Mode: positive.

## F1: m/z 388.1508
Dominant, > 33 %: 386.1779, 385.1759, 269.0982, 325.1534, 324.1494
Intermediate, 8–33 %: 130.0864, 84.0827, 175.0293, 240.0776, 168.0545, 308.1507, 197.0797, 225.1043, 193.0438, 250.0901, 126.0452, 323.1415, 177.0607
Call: Small ions: 84.0827 C5H10N+. Possible markers: 84.0827 (lysine or pipecolate immonium). Elutes at 2.5 min.

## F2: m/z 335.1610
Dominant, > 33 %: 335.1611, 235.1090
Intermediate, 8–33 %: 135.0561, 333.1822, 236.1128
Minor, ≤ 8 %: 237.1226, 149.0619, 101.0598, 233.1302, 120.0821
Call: Candidate ion formulas, none certain: C17H23N2O5+ (score 0.52, explains 77%). If right, neutral C17H22N2O5, [M+H]+. Under C17H23N2O5+: assigned ions: 235.1090 C12H15N2O3+, 233.1302 C13H17N2O2+, 149.0619 C9H9O2+, 135.0561 C7H7N2O+, 101.0598 C5H9O2+. Elutes at 2.7 min.

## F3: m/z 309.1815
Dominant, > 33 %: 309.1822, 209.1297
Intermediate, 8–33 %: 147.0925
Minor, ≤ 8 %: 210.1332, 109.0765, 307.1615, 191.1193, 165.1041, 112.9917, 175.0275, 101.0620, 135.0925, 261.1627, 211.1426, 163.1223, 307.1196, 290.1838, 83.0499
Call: Candidate ion formulas, none certain: C16H25N2O4+ (score 0.68, explains 62%). If right, neutral C16H24N2O4, [M+H]+. Under C16H25N2O4+: fragments: 261.1627 C15H21N2O2+, 209.1297 C11H17N2O2+, 191.1193 C11H15N2O+, 165.1041 C9H13N2O+, 147.0925 C9H11N2+, 135.0925 C8H11N2+, 109.0765 C6H9N2+. Elutes at 2.7 min.

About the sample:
Sample origin: Homo sapiens
Instrument: impact
Preparation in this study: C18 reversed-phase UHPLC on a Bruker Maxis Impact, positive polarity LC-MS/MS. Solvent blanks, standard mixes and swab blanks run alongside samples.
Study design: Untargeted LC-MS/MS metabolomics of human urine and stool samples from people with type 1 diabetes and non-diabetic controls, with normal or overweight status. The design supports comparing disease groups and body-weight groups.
Material: Stool
Method: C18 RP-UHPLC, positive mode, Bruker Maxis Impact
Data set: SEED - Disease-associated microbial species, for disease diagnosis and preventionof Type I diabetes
